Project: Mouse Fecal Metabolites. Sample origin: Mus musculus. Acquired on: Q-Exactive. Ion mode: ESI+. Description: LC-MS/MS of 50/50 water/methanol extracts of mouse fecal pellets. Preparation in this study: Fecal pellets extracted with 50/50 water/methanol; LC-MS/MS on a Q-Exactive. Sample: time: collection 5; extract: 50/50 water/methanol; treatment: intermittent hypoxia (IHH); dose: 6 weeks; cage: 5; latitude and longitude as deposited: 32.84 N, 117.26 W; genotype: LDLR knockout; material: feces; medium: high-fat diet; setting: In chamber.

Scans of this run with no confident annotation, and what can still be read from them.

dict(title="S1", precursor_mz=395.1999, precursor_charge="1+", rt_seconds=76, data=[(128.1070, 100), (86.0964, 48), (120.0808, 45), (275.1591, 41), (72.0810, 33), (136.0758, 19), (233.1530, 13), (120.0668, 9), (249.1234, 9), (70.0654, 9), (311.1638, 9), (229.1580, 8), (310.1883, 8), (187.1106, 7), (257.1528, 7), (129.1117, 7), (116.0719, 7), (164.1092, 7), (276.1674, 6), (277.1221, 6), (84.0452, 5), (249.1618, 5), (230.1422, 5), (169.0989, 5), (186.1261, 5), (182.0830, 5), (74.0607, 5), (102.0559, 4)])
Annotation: Tentative composition C16H31N2O9+. Estimated probability 0.64.
Assigned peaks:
275.1591 = C12H23N2O5+
249.1234 = C13H17N2O3+
233.1530 = C15H21O2+
187.1106 = C13H15O+
136.0758 = C8H10NO+
128.1070 = C7H14NO+
120.0808 = C8H10N+
102.0559 = C4H8NO2+
86.0964 = C5H12N+
84.0452 = C4H6NO+
74.0607 = C3H8NO+
72.0810 = C4H10N+
70.0654 = C4H8N+

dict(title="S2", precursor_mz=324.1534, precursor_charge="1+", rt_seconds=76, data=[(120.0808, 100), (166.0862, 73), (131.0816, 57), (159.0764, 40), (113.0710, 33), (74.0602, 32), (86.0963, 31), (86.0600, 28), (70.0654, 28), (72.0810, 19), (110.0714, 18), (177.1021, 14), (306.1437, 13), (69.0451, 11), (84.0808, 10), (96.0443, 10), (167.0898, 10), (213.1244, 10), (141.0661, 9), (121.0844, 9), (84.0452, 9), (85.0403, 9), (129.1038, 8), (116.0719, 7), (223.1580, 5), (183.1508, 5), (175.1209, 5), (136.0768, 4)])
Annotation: [M+H]+ of C15H21N3O5; a weak lead is Gly-Thr-Phe, CC(O)C(NC(=O)CN)C(=O)NC(Cc1ccccc1)C(=O)O or something close to it. Class: Carboxylic acids and derivatives. Estimated probability 0.63.
Chance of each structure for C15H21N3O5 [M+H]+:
0.63 Gly-Thr-Phe, CC(O)C(NC(=O)CN)C(=O)NC(Cc1ccccc1)C(=O)O
0.05 Thr-Gly-Phe, CC(O)C(N)C(=O)NCC(=O)NC(Cc1ccccc1)C(=O)O
0.32 other
Assigned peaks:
306.1437 = C15H20N3O4+ loss of H2O
213.1244 = C10H17N2O3+
177.1021 = C10H13N2O+
166.0862 = C9H12NO2+
159.0764 = C6H11N2O3+
141.0661 = C6H9N2O2+
131.0816 = C5H11N2O2+
120.0808 = C8H10N+
113.0710 = C5H9N2O+
110.0714 = C5H8N3+
96.0443 = C5H6NO+
86.0963 = C5H12N+
86.0600 = C4H8NO+
85.0403 = C3H5N2O+
84.0808 = C5H10N+
84.0452 = C4H6NO+
74.0602 = C3H8NO+
72.0810 = C4H10N+
70.0654 = C4H8N+
69.0451 = C3H5N2+

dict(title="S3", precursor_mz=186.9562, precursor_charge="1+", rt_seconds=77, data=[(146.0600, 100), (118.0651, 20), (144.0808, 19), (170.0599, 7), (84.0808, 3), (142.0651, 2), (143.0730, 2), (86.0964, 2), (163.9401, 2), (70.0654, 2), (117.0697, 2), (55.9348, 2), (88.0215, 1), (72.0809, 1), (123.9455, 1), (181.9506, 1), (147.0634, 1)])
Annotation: Likely iron adduct ion: FeC4H5NO4+. This scan alone may not settle the call. Estimated probability 0.95.

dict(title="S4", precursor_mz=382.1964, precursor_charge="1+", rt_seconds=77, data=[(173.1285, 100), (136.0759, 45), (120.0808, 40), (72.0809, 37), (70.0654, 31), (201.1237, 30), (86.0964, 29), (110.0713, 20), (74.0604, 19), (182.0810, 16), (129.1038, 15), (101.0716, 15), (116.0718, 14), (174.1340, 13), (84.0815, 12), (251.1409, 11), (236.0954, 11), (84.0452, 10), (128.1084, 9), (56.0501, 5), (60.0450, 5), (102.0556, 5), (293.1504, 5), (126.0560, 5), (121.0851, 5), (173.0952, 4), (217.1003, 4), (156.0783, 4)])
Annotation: [M+H]+ of C18H27N3O6; a weak lead is Leu-Tyr-Ser, CC(C)CC(N)C(=O)NC(Cc1ccc(O)cc1)C(=O)NC(CO)C(=O)O or something close to it. This scan alone may not settle the call. Estimated probability 0.51.
Assigned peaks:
293.1504 = C15H21N2O4+ loss of C3H7NO2
251.1409 = C16H17N3+•
236.0954 = C15H12N2O+•
201.1237 = C9H17N2O3+
182.0810 = C9H12NO3+
173.1285 = C8H17N2O2+
173.0952 = C12H13O+
136.0759 = C8H10NO+
126.0560 = C6H8NO2+
120.0808 = C8H10N+
110.0713 = C5H8N3+
102.0556 = C4H8NO2+
101.0716 = C4H9N2O+
86.0964 = C5H12N+
84.0815 = C5H10N+
84.0452 = C4H6NO+
74.0604 = C3H8NO+
72.0809 = C4H10N+
70.0654 = C4H8N+
60.0450 = C2H6NO+
56.0501 = C3H6N+

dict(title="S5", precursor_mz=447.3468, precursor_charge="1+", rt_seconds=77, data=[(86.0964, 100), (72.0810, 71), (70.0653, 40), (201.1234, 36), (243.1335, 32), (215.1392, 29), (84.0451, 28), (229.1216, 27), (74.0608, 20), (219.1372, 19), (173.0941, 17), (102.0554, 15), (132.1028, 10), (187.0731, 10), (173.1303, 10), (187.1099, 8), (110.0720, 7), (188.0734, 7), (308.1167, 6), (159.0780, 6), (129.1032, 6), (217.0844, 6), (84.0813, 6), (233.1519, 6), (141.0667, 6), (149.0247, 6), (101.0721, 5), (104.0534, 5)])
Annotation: Small ions: 132.1028 C6H14NO2+, 129.1032 C6H13N2O+, 102.0554 C4H8NO2+, 86.0964 C5H12N+, 84.0813 C5H10N+, 84.0451 C4H6NO+, 74.0608 C3H8NO+, 72.0810 C4H10N+, 70.0653 C4H8N+. No formula scored well. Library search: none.

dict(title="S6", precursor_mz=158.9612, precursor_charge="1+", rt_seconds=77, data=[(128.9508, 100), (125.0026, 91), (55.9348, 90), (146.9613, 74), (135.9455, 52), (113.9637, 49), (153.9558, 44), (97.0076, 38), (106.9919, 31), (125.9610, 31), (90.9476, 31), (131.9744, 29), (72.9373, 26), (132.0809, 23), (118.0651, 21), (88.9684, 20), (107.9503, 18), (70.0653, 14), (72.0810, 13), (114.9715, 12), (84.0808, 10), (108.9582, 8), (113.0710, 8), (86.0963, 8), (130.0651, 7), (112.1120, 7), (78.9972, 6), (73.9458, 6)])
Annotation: Reads as inorganic or metal-containing ion. Estimated probability 0.80.

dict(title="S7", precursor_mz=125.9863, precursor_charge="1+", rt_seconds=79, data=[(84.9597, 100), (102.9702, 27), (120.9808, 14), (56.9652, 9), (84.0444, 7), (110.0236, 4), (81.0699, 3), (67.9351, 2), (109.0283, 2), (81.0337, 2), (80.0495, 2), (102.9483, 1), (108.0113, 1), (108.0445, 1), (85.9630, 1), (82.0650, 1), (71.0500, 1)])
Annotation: Likely calcium adduct ion: CaC3H4NO2+. Estimated probability 0.65.

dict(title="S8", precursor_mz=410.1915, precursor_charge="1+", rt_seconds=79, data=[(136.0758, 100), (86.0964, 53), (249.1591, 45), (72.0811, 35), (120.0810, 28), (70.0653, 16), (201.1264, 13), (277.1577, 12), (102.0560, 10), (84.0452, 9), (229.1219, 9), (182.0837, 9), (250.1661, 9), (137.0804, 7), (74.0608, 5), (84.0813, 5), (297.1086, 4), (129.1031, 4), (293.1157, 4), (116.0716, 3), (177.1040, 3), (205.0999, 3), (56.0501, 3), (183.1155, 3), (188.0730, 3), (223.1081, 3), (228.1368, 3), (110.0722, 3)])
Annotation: Likely formula C19H27N3O7 ([M+H]+, ion C19H28N3O7+). Class: Polypeptides. Estimated probability 0.97.
Chance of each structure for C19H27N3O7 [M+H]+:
0.25 Leu-Tyr-Asp, CC(C)CC(N)C(=O)NC(Cc1ccc(O)cc1)C(=O)NC(CC(=O)O)C(=O)O
0.06 Ile-Tyr-Asp, CCC(C)C(N)C(=O)NC(Cc1ccc(O)cc1)C(=O)NC(CC(=O)O)C(=O)O
0.69 other
Assigned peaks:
277.1577 = C18H19N3+•
250.1661 = C11H24NO5+
249.1591 = C14H21N2O2+
229.1219 = C15H17O2+
136.0758 = C8H10NO+
120.0810 = C8H10N+
102.0560 = C4H8NO2+
86.0964 = C5H12N+
84.0813 = C5H10N+
84.0452 = C4H6NO+
74.0608 = C3H8NO+
72.0811 = C4H10N+
70.0653 = C4H8N+

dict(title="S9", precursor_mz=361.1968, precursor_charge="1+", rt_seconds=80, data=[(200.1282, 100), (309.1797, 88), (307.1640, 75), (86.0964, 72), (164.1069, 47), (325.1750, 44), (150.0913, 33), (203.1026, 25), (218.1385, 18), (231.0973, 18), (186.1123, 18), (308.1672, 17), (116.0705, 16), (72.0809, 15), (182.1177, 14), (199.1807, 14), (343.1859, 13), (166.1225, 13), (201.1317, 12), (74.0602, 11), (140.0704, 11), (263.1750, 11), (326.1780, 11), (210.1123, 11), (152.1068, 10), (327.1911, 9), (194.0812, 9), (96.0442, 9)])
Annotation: Likely formula C16H28N2O7 ([M+H]+, ion C16H29N2O7+). Estimated probability 0.82.
Assigned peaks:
343.1859 = C16H27N2O6+ loss of H2O
325.1750 = C16H25N2O5+ loss of 2 H2O
307.1640 = C16H23N2O4+ loss of 3 H2O
263.1750 = C15H23N2O2+ loss of CH6O5
231.0973 = C9H15N2O5+
218.1385 = C10H20NO4+
210.1123 = C11H16NO3+
203.1026 = C8H15N2O4+
200.1282 = C10H18NO3+
199.1807 = C11H23N2O+
194.0812 = C10H12NO3+
186.1123 = C9H16NO3+
182.1177 = C10H16NO2+
166.1225 = C10H16NO+
164.1069 = C10H14NO+
152.1068 = C9H14NO+
150.0913 = C9H12NO+
140.0704 = C7H10NO2+
116.0705 = C5H10NO2+
96.0442 = C5H6NO+
86.0964 = C5H12N+
74.0602 = C3H8NO+
72.0809 = C4H10N+

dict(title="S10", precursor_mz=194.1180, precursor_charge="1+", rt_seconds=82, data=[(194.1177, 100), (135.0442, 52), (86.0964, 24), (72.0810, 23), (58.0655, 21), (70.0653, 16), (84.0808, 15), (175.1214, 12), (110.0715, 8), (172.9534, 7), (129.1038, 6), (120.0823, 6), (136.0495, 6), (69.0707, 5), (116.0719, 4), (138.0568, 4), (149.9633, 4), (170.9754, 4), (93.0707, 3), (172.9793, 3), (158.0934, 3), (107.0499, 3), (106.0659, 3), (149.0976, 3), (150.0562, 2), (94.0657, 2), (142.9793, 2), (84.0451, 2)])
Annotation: Likely formula C11H15NO2 ([M+H]+, ion C11H16NO2+). Estimated probability 0.89.
Chance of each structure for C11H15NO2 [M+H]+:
0.07 Butyl 4-aminobenzoate, CCCCOC(=O)c1ccc(N)cc1
0.03 3-(2,3-dihydro-1,4-benzodioxin-3-yl)propan-1-amine, NCCCC1COc2ccccc2O1
0.90 other
Assigned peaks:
194.1177 = precursor
135.0442 = C8H7O2+ loss of C3H9N
107.0499 = C7H7O+ loss of C4H9NO
106.0659 = C7H8N+ loss of C4H8O2
93.0707 = C7H9+
86.0964 = C5H12N+
84.0808 = C5H10N+
72.0810 = C4H10N+
70.0653 = C4H8N+
69.0707 = C5H9+
58.0655 = C3H8N+

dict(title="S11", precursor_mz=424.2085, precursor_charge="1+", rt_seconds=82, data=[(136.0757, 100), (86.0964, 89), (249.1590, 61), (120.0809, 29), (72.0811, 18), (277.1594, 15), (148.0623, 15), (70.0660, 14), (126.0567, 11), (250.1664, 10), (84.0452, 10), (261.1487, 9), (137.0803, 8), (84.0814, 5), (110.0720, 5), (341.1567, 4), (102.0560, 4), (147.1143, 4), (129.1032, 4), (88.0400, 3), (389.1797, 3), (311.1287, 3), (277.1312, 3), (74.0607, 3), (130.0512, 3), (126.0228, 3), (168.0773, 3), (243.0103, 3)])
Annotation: [M+H]+ of C20H29N3O7; a weak lead is Tyr-Leu-Glu, CC(C)CC(NC(=O)C(N)Cc1ccc(O)cc1)C(=O)NC(CCC(=O)O)C(=O)O or something close to it. Estimated probability 0.52.
Chance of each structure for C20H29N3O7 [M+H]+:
0.10 Tyr-Leu-Glu, CC(C)CC(NC(=O)C(N)Cc1ccc(O)cc1)C(=O)NC(CCC(=O)O)C(=O)O
0.04 Leu-Tyr-Glu, CC(C)CC(N)C(=O)NC(Cc1ccc(O)cc1)C(=O)NC(CCC(=O)O)C(=O)O
0.04 Tyr-Ile-Glu, CCC(C)C(NC(=O)C(N)Cc1ccc(O)cc1)C(=O)NC(CCC(=O)O)C(=O)O
0.82 other
Assigned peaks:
261.1487 = C16H21O3+
250.1664 = C11H24NO5+
249.1590 = C14H21N2O2+
148.0623 = C8H8N2O+•
136.0757 = C8H10NO+
129.1032 = C6H13N2O+
120.0809 = C8H10N+
110.0720 = C5H8N3+
102.0560 = C4H8NO2+
86.0964 = C5H12N+
84.0814 = C5H10N+
84.0452 = C4H6NO+
72.0811 = C4H10N+
70.0660 = C4H8N+

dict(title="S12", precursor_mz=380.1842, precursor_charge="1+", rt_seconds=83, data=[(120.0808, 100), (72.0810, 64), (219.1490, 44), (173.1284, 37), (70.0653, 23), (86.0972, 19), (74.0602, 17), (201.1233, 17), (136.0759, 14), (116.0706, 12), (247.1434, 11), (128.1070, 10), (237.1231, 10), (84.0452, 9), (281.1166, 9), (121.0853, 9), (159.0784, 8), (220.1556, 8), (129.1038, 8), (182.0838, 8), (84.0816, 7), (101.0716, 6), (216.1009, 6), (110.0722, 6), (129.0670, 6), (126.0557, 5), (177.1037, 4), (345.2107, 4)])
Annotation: Likely Val-Phe-Asp, CC(C)C(N)C(=O)NC(Cc1ccccc1)C(=O)NC(CC(=O)O)C(=O)O or a close isomer (C18H25N3O6, [M+H]+). Class: Polypeptides. Estimated probability 0.71.
Chance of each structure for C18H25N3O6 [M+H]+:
0.71 Val-Phe-Asp, CC(C)C(N)C(=O)NC(Cc1ccccc1)C(=O)NC(CC(=O)O)C(=O)O
0.29 other
Assigned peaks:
247.1434 = C14H19N2O2+
237.1231 = C12H17N2O3+
220.1556 = C10H22NO4+
219.1490 = C13H19N2O+
216.1009 = C13H14NO2+
201.1233 = C9H17N2O3+
173.1284 = C8H17N2O2+
136.0759 = C8H10NO+
128.1070 = C7H14NO+
126.0557 = C6H8NO2+
120.0808 = C8H10N+
116.0706 = C5H10NO2+
101.0716 = C4H9N2O+
86.0972 = C5H12N+
84.0816 = C5H10N+
84.0452 = C4H6NO+
74.0602 = C3H8NO+
72.0810 = C4H10N+
70.0653 = C4H8N+

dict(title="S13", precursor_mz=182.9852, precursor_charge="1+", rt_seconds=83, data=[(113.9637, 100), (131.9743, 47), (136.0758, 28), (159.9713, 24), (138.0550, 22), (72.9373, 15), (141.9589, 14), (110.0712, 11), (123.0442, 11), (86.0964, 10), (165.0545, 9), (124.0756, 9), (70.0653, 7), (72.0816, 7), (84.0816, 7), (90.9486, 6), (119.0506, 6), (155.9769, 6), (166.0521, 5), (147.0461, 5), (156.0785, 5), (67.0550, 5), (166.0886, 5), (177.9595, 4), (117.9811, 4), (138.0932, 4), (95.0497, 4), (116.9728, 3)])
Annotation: Likely iron adduct ion: FeC5H7N2O2+. Estimated probability 0.95.

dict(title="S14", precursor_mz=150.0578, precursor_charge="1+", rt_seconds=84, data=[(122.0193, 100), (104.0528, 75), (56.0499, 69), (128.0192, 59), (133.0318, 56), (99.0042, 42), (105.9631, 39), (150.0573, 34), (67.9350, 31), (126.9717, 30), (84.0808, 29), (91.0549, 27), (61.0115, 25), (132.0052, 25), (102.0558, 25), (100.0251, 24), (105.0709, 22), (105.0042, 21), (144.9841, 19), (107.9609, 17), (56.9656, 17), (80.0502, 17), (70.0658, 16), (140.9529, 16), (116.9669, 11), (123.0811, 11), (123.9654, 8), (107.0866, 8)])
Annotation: Composition C5H12NO2S+; not identified further. Some main peaks are unassigned, so the spectrum may be mixed.

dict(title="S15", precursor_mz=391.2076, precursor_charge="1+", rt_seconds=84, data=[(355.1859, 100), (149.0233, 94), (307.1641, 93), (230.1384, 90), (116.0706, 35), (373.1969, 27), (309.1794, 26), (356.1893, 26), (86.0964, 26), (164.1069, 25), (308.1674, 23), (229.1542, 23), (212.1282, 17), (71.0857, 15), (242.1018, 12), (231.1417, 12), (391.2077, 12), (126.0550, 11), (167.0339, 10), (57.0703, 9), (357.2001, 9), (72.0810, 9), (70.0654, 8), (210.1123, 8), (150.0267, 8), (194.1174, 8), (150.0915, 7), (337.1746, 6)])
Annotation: Likely formula C17H30N2O8 ([M+H]+, ion C17H31N2O8+). Class: Carboxylic acids and derivatives. This scan alone may not settle the call. Estimated probability 0.91.
Chance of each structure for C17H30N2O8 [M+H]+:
0.13 CC(C)CC(NCC(=O)C(O)C(O)C(O)CO)C(=O)N1CCCC1C(=O)O (in silico)
0.87 other
Assigned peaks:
391.2077 = precursor
373.1969 = C17H29N2O7+ loss of H2O
355.1859 = C17H27N2O6+ loss of 2 H2O
337.1746 = C17H25N2O5+ loss of 3 H2O
309.1794 = C16H25N2O4+ loss of CH6O4
307.1641 = C16H23N2O4+ loss of CH8O4
242.1018 = C11H16NO5+
230.1384 = C11H20NO4+
229.1542 = C11H21N2O3+
212.1282 = C11H18NO3+
210.1123 = C11H16NO3+
194.1174 = C11H16NO2+
167.0339 = C8H7O4+
164.1069 = C10H14NO+
150.0915 = C9H12NO+
149.0233 = C8H5O3+
126.0550 = C6H8NO2+
116.0706 = C5H10NO2+
86.0964 = C5H12N+
72.0810 = C4H10N+
71.0857 = C5H11+
70.0654 = C4H8N+
57.0703 = C4H9+
